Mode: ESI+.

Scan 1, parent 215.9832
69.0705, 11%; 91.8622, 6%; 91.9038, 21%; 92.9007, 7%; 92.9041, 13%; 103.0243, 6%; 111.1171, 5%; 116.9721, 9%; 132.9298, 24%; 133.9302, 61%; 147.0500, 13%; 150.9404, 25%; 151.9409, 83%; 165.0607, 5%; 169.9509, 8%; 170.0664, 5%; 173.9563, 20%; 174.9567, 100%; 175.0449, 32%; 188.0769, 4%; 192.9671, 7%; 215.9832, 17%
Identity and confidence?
Likely inorganic or metal-containing ion. The spectrum may be mixed. tR 142 s. Collision energy 35.

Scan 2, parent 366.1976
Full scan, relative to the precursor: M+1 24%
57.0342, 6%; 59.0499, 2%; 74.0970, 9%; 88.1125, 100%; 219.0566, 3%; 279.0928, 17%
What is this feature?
By mass alone: 88.1125 C5H14N+, 74.0970 C4H12N+. Formula candidates: C22H25FN3O+, score 0.32. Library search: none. tR 146 s. Collision energy 35.

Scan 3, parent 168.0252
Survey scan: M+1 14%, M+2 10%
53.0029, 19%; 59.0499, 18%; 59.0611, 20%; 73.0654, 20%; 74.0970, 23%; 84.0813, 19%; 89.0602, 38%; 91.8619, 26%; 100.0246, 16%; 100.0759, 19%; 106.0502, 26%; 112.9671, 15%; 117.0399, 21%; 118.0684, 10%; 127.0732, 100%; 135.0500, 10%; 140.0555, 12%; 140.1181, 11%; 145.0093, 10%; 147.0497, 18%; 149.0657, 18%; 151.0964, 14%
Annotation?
No formula scored well. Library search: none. tR 158 s. Collision energy 35.

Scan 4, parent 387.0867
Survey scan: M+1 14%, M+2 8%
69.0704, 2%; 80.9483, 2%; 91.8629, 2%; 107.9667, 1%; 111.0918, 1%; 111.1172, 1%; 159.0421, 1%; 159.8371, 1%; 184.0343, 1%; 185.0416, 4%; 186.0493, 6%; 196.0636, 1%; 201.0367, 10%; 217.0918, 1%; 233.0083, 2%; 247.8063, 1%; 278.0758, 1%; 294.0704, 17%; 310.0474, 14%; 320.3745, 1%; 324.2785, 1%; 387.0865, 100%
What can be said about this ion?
Ion formula probably C24H19OS2+. tR 158 s. Collision energy 35.

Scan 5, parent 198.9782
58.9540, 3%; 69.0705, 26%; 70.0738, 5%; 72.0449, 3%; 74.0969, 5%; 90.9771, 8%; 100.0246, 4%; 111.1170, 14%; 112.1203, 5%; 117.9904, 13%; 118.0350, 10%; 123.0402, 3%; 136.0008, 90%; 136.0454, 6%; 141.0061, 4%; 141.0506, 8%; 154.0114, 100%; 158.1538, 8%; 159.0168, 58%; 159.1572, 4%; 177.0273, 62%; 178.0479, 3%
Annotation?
No formula scored well. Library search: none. The spectrum may be mixed. tR 162 s. Collision energy 35.

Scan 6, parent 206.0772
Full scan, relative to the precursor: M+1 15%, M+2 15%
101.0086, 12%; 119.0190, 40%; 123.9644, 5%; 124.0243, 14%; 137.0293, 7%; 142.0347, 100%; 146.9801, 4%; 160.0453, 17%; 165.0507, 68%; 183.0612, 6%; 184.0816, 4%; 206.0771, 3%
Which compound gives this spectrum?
Probably not a sample metabolite as such: magnesium adduct ion, MgC8H12N3O2+. tR 165 s. Collision energy 35.

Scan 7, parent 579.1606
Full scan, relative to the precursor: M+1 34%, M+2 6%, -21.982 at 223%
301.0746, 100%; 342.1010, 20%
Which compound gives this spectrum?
Ion formula probably C36H30NaO2P2+. tR 165 s. Collision energy 35.

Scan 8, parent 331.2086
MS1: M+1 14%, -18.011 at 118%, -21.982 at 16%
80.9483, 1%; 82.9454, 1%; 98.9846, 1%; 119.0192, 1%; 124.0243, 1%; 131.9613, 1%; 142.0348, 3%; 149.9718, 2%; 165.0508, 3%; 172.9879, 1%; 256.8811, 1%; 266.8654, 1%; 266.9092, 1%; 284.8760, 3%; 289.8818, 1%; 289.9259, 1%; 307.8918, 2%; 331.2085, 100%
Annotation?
Ion formula probably C15H32NaO6+. Another ion of the same compound would help confirm this. tR 166 s. Collision energy 35.

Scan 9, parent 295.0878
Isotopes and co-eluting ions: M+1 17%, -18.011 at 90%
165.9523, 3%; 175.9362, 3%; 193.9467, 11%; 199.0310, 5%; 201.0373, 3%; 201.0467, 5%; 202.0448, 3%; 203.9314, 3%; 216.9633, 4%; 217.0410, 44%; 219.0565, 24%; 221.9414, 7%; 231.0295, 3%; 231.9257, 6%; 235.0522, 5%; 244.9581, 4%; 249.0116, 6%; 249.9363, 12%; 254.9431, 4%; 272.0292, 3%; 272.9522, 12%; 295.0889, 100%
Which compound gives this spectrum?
Ion C18H16O2P+, likely [M+H]+ of C18H15O2P; structure open. Likely class: Benzene and substituted derivatives. tR 166 s. Collision energy 35.
Fragment ions: 295.0889 = C18H16O2P+ precursor; 219.0565 = C12H12O2P+; 217.0410 = C12H10O2P+
Candidates for C18H15O2P [M+H]+, with the chance of each: 37% O=P(c1ccccc1)(c1ccccc1)c1ccccc1O; 4% Phenol, 4-(diphenylphosphinyl)-, O=P(c1ccccc1)(c1ccccc1)c1ccc(O)cc1; 3% c1ccc(P2(c3ccccc3)(c3ccccc3)OO2)cc1; 56% not listed

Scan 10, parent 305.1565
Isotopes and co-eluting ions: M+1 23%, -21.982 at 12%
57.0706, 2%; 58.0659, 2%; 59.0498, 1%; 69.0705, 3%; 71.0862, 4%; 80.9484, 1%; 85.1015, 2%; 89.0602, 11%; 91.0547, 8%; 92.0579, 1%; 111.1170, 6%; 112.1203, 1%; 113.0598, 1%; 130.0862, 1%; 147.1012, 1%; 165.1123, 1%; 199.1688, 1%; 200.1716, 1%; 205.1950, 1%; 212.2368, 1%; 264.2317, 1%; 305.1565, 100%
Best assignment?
Likely Hexaethylene glycol, OCCOCCOCCOCCOCCOCCO (C12H26O7, [M+Na]+). Likely class: Organooxygen compounds. Another ion of the same compound would help confirm this. tR 169 s. Collision energy 35.
Fragment ions: 305.1565 = C12H26NaO7+ precursor; 165.1123 = C7H17O4+; 147.1012 = C7H15O3+; 113.0598 = C6H9O2+; 111.1170 = C8H15+; 91.0547 = C7H7+; 89.0602 = C4H9O2+; 85.1015 = C6H13+; 71.0862 = C5H11+; 69.0705 = C5H9+; 59.0498 = C3H7O+; 57.0706 = C4H9+

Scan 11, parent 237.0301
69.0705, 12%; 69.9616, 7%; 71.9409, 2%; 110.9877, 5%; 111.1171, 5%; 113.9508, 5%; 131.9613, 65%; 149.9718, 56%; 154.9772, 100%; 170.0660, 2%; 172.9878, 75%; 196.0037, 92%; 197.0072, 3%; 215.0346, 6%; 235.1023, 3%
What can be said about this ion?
Likely inorganic or metal-containing ion. tR 169 s. Collision energy 35.

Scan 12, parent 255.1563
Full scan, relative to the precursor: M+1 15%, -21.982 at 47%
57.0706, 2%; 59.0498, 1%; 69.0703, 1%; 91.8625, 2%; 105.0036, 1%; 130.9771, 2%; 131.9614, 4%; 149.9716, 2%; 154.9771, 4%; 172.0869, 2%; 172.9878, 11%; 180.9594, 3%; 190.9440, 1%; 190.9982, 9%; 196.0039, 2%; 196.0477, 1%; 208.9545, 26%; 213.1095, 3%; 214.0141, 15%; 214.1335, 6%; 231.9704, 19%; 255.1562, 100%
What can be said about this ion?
Ion formula probably C12H24NaO4+. Another ion of the same compound would help confirm this. tR 170 s. Collision energy 35.

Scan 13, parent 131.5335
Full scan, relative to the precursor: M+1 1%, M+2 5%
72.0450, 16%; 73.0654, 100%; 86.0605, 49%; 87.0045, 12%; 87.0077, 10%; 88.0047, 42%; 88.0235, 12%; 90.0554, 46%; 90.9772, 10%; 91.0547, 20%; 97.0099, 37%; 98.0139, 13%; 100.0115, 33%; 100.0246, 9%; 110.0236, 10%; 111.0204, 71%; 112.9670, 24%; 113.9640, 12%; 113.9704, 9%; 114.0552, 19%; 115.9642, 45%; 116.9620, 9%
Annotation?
No formula scored well. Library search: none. tR 170 s. Collision energy 35.

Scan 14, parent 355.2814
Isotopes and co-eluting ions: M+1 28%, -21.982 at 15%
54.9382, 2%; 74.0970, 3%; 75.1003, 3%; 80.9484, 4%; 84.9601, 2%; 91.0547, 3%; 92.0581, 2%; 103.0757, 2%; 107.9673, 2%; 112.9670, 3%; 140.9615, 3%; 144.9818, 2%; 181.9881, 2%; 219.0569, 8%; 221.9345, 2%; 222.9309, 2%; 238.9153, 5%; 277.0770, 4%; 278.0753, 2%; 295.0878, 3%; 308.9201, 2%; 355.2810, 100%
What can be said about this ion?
Ion formula probably C19H40NaO4+. Another ion of the same compound would help confirm this. tR 174 s. Collision energy 35.

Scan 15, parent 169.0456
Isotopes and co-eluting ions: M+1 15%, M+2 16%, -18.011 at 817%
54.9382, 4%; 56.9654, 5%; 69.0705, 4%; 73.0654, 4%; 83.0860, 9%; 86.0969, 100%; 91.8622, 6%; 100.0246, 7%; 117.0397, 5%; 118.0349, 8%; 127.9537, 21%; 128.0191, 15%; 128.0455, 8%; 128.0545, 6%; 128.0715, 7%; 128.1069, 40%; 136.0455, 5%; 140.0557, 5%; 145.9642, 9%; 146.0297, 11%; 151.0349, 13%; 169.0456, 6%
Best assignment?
Mass differences fit H2O to 151.0349. No formula scored well. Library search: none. tR 178 s. Collision energy 35.

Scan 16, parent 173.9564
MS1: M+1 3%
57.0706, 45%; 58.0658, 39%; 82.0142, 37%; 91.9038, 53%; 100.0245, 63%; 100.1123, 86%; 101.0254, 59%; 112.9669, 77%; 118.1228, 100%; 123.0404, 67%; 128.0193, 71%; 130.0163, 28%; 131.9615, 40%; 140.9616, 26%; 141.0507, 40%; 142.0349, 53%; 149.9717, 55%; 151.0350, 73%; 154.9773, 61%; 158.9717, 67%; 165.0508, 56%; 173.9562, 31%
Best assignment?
No formula scored well. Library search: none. tR 185 s. Collision energy 35.

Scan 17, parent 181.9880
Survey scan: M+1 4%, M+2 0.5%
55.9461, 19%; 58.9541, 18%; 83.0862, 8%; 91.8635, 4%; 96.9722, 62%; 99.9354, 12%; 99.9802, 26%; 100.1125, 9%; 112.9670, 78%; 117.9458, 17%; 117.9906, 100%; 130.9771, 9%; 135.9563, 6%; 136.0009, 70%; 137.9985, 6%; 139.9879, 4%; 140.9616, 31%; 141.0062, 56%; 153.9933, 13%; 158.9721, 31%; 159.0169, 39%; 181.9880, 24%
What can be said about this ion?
Mass differences fit CO to 153.9933. No formula scored well. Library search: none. tR 187 s. Collision energy 35.

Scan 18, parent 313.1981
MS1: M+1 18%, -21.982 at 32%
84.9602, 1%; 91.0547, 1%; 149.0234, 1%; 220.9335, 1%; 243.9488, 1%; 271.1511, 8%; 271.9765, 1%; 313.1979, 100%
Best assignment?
Ion formula probably C15H30NaO5+. tR 187 s. Collision energy 35.

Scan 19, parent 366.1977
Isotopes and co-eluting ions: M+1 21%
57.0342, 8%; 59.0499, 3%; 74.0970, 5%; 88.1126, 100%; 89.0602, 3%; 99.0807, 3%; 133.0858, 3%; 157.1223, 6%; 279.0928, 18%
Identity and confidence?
By mass alone: 157.1223 C9H17O2+, 88.1126 C5H14N+. Formula candidates: C22H25FN3O+, score 0.14. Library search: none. tR 189 s. Collision energy 35.

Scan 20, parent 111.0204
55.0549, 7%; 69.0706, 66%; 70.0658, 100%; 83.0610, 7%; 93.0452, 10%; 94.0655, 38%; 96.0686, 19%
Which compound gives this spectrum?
No formula scored well. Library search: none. The spectrum may be mixed. tR 192 s. Collision energy 35.

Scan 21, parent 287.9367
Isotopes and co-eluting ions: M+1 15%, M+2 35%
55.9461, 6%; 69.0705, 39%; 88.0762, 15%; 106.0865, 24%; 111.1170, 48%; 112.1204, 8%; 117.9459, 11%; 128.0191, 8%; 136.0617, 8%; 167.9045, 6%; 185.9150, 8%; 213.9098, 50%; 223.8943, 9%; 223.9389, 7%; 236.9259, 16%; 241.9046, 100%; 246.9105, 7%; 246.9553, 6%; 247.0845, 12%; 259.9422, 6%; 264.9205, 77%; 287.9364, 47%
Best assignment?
No formula scored well. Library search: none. tR 193 s. Collision energy 35.

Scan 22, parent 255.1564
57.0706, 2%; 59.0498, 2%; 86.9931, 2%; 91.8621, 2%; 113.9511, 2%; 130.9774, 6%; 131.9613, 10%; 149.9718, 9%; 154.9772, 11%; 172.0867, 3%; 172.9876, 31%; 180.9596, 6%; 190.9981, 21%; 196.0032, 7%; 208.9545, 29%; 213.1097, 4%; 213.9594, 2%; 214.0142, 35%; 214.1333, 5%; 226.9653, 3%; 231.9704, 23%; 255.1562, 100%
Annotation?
Composition C12H24NaO4+; not identified further. Another ion of the same compound would help confirm this. Some main peaks are unassigned, so the spectrum may be mixed. The spectrum may be mixed. tR 194 s. Collision energy 35.

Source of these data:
Acquired on: Thermo Q Exactive Orbitrap
Study design: Retinal metabolite changes in transgenic Xenopus laevis after optic nerve crush injury, compared with sham surgery and uninjured contralateral controls. Retinas were sampled 12 and 27 days after injury, with pooled retinas per sample.
Sample: run type: blank
Title: Metabolomic analysis of Axon Regeneration in Xenopus laevis Retina
